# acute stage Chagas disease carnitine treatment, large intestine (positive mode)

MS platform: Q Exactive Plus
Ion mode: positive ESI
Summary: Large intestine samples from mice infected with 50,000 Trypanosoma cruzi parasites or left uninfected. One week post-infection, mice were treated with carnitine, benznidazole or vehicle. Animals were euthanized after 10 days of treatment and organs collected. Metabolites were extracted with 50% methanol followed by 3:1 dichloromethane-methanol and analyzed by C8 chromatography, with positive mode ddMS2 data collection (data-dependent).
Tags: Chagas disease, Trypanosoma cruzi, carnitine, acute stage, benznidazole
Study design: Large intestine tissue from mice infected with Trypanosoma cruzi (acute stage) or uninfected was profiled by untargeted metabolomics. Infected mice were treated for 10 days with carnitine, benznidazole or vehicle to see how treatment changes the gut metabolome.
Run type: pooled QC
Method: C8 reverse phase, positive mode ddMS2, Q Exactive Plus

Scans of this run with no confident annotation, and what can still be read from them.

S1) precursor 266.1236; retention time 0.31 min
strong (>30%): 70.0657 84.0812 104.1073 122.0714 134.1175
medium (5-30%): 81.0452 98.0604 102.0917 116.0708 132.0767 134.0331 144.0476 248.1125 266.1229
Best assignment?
Ion formula probably C10H20NO7+. This spectrum alone may not be enough to confirm it. (p = 0.75).
Structure candidates for C10H19NO7 [M+H]+, most likely first: O=C(O)CCCNCC1(O)OCC(O)C(O)C1O, p=0.24 | 1-[(3-carboxypropyl)amino]-1-deoxy-fructofuranose, O=C(O)CCCNCC1(O)OC(CO)C(O)C1O, p=0.10 | OC1CNC(COC2OCC(O)C(O)C2O)C1O, p=0.03 | not listed, p=0.63
Assigned peaks: 266.1229 = precursor | 248.1125 = C10H18NO6+ (H2O lost) | 134.1175 = C6H16NO2+ (C4H4O5 lost) | 116.0708 = C5H10NO2+ (C5H10O5 lost) | 104.1073 = C5H14NO+ (C5H6O6 lost) | 102.0917 = C5H12NO+ (C5H8O6 lost) | 98.0604 = C5H8NO+ (C5H12O6 lost) | 84.0812 = C5H10N+ (C5H10O7 lost) | 70.0657 = C4H8N+ (C6H12O7 lost)

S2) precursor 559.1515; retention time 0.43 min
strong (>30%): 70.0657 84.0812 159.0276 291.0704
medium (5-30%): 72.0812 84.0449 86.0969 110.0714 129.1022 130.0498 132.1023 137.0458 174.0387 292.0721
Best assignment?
Tentatively Inosine, O=c1nc[nH]c2c1ncn2C1OC(CO)C(O)C1O (C10H12N4O5, [2M+Na]+). This ion alone may not settle the call. (p = 0.58).
Assigned peaks: 132.1023 = C6H14NO2+ | 130.0498 = C5H8NO3+ | 129.1022 = C6H13N2O+ | 110.0714 = C5H8N3+ | 86.0969 = C5H12N+ | 84.0812 = C5H10N+ | 84.0449 = C4H6NO+ | 72.0812 = C4H10N+ | 70.0657 = C4H8N+

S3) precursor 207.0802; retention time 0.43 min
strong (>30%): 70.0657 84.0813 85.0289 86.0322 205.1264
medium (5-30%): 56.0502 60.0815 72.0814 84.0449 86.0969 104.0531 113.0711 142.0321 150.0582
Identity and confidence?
Tentatively Glycylmethionine, CSCCC(NC(=O)CN)C(=O)O or a related isomer (C7H14N2O3S, [M+H]+). (p = 0.68).
Structure candidates for C7H14N2O3S [M+H]+, most likely first: Glycylmethionine, CSCCC(NC(=O)CN)C(=O)O, p=0.68 | not listed, p=0.32
Assigned peaks: 150.0582 = C5H12NO2S+ (C2H3NO lost) | 142.0321 = C6H8NOS+ (CH7NO2 lost) | 113.0711 = C5H9N2O+ (C2H6O2S lost) | 104.0531 = C4H10NS+ (C3H5NO3 lost) | 86.0969 = C5H12N+ (C2H3NO3S lost) | 85.0289 = C4H5O2+ (C3H10N2OS lost) | 84.0813 = C5H10N+ (C2H5NO3S lost) | 84.0449 = C4H6NO+ (C3H9NO2S lost) | 72.0814 = C4H10N+ (C3H5NO3S lost) | 70.0657 = C4H8N+ (C3H7NO3S lost) | 60.0815 = C3H10N+ (C4H5NO3S lost) | 56.0502 = C3H6N+ (C4H9NO3S lost)

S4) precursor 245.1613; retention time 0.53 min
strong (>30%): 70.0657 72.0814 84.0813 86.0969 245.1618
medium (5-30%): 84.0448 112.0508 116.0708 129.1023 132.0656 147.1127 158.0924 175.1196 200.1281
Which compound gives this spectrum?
C10H21N4O3+; most likely C10H20N4O3 as [M+H]+. No structure assigned. (p = 0.85).
Structure candidates for C10H20N4O3 [M+H]+, most likely first: C4:0 N-Acyl Arginine, CCCC(=O)NC(CCCNC(=N)N)C(=O)O (in silico), p=0.07 | CC(C)C(=O)NC(CCCNC(=N)N)C(=O)O (in silico), p=0.04 | not listed, p=0.89
Assigned peaks: 245.1618 = precursor | 175.1196 = C6H15N4O2+ (C4H6O lost) | 158.0924 = C6H12N3O2+ (C4H9NO lost) | 147.1127 = C6H15N2O2+ (C4H6N2O lost) | 132.0656 = C5H10NO3+ (C5H11N3 lost) | 129.1023 = C6H13N2O+ (C4H8N2O2 lost) | 116.0708 = C5H10NO2+ (C5H11N3O lost) | 112.0508 = C4H6N3O+ (C6H15NO2 lost) | 86.0969 = C5H12N+ (C5H9N3O3 lost) | 84.0813 = C5H10N+ (C5H11N3O3 lost) | 84.0448 = C4H6NO+ (C6H15N3O2 lost) | 72.0814 = C4H10N+ (C6H11N3O3 lost) | 70.0657 = C4H8N+ (C6H13N3O3 lost)

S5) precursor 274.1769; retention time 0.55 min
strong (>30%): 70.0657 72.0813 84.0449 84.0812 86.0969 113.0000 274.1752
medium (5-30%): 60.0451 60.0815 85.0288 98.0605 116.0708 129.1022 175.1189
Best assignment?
By mass alone: 116.0708 C5H10NO2+, 98.0605 C5H8NO+, 86.0969 C5H12N+, 85.0288 C4H5O2+, 84.0812 C5H10N+, 84.0449 C4H6NO+, 72.0813 C4H10N+, 70.0657 C4H8N+, 60.0815 C3H10N+, 60.0451 C2H6NO+. Commonly read as 86.0969 (leucine or isoleucine immonium), 85.0288 (the acylcarnitine marker), 84.0812 (lysine or pipecolate immonium), though other structures fit.

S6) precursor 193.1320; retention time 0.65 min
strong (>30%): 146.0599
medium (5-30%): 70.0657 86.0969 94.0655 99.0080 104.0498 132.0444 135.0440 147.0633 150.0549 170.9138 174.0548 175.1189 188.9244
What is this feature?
Ion formula probably C9H18N2NaO+. This ion alone may not settle the call. Some main peaks are unassigned, so the spectrum may be mixed.

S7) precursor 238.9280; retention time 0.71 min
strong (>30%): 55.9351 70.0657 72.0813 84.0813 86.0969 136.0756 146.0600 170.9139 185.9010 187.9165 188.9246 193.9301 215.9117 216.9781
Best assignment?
Reads as inorganic or metal-containing ion. This scan alone may not settle the call. (p = 0.78)

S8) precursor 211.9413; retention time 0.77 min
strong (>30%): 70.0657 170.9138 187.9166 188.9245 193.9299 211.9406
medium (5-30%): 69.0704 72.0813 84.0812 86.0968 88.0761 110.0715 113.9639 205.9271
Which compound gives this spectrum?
Precursor loses H3PO4 to 113.9639.

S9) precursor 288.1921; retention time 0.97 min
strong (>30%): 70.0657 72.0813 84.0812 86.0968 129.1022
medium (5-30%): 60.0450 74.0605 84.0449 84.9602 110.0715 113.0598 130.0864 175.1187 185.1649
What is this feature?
C13H26N3O4+; most likely C13H25N3O4 as [M+H]+. No structure assigned. (p = 0.90).
Assigned peaks: 185.1649 = C10H21N2O+ (C3H5NO3 lost) | 130.0864 = C6H12NO2+ (C7H14N2O2 lost) | 129.1022 = C6H13N2O+ (C7H13NO3 lost) | 113.0598 = C6H9O2+ (C7H17N3O2 lost) | 110.0715 = C5H8N3+ (C8H18O4 lost) | 86.0968 = C5H12N+ | 84.0812 = C5H10N+ | 84.0449 = C4H6NO+ | 74.0605 = C3H8NO+ | 72.0813 = C4H10N+ | 70.0657 = C4H8N+ | 60.0450 = C2H6NO+

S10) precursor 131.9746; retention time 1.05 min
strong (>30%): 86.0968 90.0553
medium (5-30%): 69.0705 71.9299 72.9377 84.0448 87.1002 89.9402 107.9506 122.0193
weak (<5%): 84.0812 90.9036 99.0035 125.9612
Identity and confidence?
No confident match or formula.

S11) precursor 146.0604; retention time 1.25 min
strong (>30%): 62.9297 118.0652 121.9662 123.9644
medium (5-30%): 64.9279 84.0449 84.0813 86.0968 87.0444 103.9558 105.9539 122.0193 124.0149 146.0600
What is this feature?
Precursor loses CO to 118.0652. By mass alone: 118.0652 C8H8N+, 84.0813 C5H10N+.

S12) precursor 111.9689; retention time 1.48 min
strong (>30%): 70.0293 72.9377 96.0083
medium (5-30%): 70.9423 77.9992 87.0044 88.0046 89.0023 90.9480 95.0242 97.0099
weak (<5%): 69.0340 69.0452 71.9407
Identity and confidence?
No confident match or formula.

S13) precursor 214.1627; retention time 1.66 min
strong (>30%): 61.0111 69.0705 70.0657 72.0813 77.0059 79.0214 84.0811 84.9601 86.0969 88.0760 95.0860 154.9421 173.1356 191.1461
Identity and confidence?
Ion formula probably C12H24NS+. This spectrum alone may not be enough to confirm it.

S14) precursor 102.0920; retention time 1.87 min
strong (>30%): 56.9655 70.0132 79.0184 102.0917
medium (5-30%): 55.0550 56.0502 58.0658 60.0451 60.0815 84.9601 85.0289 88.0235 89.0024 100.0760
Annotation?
Ion formula probably C5H12NO+. Some main peaks are unassigned, so the spectrum may be mixed.

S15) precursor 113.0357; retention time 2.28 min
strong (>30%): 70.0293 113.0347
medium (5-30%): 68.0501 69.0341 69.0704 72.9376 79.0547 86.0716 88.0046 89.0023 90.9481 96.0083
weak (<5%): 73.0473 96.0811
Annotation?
Precursor loses NH3 to 96.0083, HNCO to 70.0293. By mass alone: 96.0083 C4H2NO2+, 70.0293 C3H4NO+, 69.0341 C4H5O+.

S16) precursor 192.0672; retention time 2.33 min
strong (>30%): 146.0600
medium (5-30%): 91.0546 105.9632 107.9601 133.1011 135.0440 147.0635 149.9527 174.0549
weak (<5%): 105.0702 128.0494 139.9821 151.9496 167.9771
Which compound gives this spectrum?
By mass alone: 91.0546 C7H7+.

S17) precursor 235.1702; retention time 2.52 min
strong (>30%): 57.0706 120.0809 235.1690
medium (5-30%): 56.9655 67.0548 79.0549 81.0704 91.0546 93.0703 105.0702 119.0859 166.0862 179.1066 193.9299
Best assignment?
By mass alone: 119.0859 C9H11+, 105.0702 C8H9+, 93.0703 C7H9+, 91.0546 C7H7+, 81.0704 C6H9+, 79.0549 C6H7+, 67.0548 C5H7+, 57.0706 C4H9+. Commonly read as 91.0546 (benzyl or tropylium), though other structures fit.

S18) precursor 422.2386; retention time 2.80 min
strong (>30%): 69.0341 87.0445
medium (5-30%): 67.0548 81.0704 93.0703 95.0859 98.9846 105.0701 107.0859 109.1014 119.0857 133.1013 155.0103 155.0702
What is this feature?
Ion formula probably C19H36NO9+. This ion alone may not settle the call. (p = 0.52).
Assigned peaks: 155.0702 = C8H11O3+ | 133.1013 = C10H13+ | 119.0857 = C9H11+ | 109.1014 = C8H13+ | 107.0859 = C8H11+ | 105.0701 = C8H9+ | 95.0859 = C7H11+ | 93.0703 = C7H9+ | 87.0445 = C4H7O2+ | 81.0704 = C6H9+ | 69.0341 = C4H5O+ | 67.0548 = C5H7+

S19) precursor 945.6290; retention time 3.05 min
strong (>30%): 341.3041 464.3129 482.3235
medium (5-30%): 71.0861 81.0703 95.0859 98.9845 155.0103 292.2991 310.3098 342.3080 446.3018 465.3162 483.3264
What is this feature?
Ion formula probably C46H95N2O13P2+. This ion alone may not settle the call. (p = 0.75).
Assigned peaks: 464.3129 = C23H47NO6P+ | 310.3098 = C20H40NO+ | 155.0103 = C3H8O5P+ | 98.9845 = H4O4P+ | 95.0859 = C7H11+ | 81.0703 = C6H9+ | 71.0861 = C5H11+

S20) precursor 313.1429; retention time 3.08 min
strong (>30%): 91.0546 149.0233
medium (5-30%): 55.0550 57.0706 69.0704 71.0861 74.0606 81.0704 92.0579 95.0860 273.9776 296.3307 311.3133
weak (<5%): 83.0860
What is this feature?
[M+H]+ of C19H20O4; probably Benzyl butyl phthalate, CCCCOC(=O)c1ccccc1C(=O)OCc1ccccc1 or a near isomer. Class: Benzene and substituted derivatives. (p = 0.85).
Structure candidates for C19H20O4 [M+H]+, most likely first: Benzyl butyl phthalate, CCCCOC(=O)c1ccccc1C(=O)OCc1ccccc1, p=0.85 | not listed, p=0.15
Assigned peaks: 149.0233 = C8H5O3+ (C11H16O lost) | 95.0860 = C7H11+ | 91.0546 = C7H7+ | 83.0860 = C6H11+ | 81.0704 = C6H9+ | 71.0861 = C5H11+ | 69.0704 = C5H9+ | 57.0706 = C4H9+ | 55.0550 = C4H7+

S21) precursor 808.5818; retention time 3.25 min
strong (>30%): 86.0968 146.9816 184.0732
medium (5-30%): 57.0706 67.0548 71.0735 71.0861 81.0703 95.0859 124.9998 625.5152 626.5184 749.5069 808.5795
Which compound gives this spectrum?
Ion formula probably C44H84NNaO8P+. Class: Glycerophospholipids. (p = 0.52).
Assigned peaks: 808.5795 = precursor | 146.9816 = C2H5NaO4P+ | 95.0859 = C7H11+ | 86.0968 = C5H12N+ | 81.0703 = C6H9+ | 71.0861 = C5H11+ | 67.0548 = C5H7+ | 57.0706 = C4H9+

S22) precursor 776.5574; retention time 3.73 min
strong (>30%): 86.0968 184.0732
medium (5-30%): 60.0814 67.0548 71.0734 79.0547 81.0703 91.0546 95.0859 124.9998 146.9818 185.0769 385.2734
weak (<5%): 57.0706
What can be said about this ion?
Ion formula probably C45H79NO7P+. Class: Glycerophospholipids. (p = 0.85).
Assigned peaks: 184.0732 = C5H15NO4P+ | 124.9998 = C2H6O4P+ | 95.0859 = C7H11+ | 91.0546 = C7H7+ | 86.0968 = C5H12N+ | 81.0703 = C6H9+ | 79.0547 = C6H7+ | 67.0548 = C5H7+ | 60.0814 = C3H10N+ | 57.0706 = C4H9+

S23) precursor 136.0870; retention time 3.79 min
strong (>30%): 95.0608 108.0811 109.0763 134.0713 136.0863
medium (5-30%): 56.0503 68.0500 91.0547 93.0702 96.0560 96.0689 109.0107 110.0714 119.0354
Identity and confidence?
The ion is C7H10N3+. (p = 0.97).
Assigned peaks: 136.0863 = precursor | 110.0714 = C5H8N3+ (C2H2 lost) | 109.0763 = C6H9N2+ (HCN lost) | 96.0560 = C4H6N3+ (C3H4 lost) | 95.0608 = C5H7N2+ (C2H3N lost) | 68.0500 = C4H6N+ (C3H4N2 lost) | 56.0503 = C3H6N+ (C4H4N2 lost)

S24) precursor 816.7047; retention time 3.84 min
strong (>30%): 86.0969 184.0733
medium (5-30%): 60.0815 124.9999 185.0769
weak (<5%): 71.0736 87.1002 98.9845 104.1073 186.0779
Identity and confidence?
Likely the lipid SM 42:1;O2 (C47H95N2O6P, [M+H]+). What was isolated is the M+1 isotope of that ion. (p = 0.83)

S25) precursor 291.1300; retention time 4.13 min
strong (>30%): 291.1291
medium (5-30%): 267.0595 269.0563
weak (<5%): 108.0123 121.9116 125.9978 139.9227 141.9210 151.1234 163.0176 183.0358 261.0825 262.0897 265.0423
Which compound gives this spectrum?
The ion is C20H20P+.

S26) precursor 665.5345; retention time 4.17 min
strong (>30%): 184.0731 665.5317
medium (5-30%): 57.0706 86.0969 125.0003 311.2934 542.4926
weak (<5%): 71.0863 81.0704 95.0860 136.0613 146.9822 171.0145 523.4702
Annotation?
By mass alone: 95.0860 C7H11+, 86.0969 C5H12N+, 81.0704 C6H9+, 71.0863 C5H11+, 57.0706 C4H9+.

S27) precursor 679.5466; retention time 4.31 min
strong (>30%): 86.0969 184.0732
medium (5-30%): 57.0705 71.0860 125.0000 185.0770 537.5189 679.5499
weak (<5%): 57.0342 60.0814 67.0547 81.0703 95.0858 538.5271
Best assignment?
The ion is C37H77NO7P+. Class: Glycerophospholipids. What was isolated is the M+1 isotope of that ion. (p = 0.91)

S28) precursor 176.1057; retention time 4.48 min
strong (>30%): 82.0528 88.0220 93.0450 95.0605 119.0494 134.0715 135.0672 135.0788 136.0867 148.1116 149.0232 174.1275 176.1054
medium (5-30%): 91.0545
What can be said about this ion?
Precursor loses CO to 148.1116. By mass alone: 136.0867 C7H10N3+, 134.0715 C7H8N3+, 91.0545 C7H7+. Commonly read as 91.0545 (benzyl or tropylium), though other structures fit.

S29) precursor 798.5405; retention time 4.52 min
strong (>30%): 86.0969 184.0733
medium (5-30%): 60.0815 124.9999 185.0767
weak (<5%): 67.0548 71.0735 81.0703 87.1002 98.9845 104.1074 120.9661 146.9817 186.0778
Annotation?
Ion formula probably C45H78NNaO7P+. Class: Glycerophospholipids. This ion alone may not settle the call. (p = 0.83).
Assigned peaks: 86.0969 = C5H12N+ | 60.0815 = C3H10N+
